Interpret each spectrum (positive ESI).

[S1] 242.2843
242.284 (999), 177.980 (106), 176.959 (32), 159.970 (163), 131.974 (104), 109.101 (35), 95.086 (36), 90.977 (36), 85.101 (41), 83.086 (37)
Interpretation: The ion is C16H36N+. RT = 524 s

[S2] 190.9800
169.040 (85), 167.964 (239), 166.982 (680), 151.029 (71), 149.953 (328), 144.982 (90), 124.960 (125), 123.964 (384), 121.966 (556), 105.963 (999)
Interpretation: Reads as inorganic or metal-containing ion. Confidence 0.80. RT = 524 s

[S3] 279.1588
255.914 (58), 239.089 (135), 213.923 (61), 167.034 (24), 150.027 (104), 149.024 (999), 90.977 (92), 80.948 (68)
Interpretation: C16H23O4+; most likely C16H22O4 as [M+H]+. No structure assigned. Class: Benzene and substituted derivatives. This scan alone may not settle the call. Confidence 0.87. RT = 524 s.
Candidates for C16H22O4 [M+H]+, with the chance of each: Octyl hydrogen phthalate, CCCCCCCCOC(=O)c1ccccc1C(=O)O (0.18) | Dibutyl phthalate, CCCCOC(=O)c1ccccc1C(=O)OCCCC (0.06) | Diisobutyl phthalate, CC(C)COC(=O)c1ccccc1C(=O)OCC(C)C (0.04) | other (0.72)
Assigned peaks: 149.024: C8H5O3+

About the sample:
Instrument: Q Exactive
Run details: run type: blank
Study: ONR RatStudy
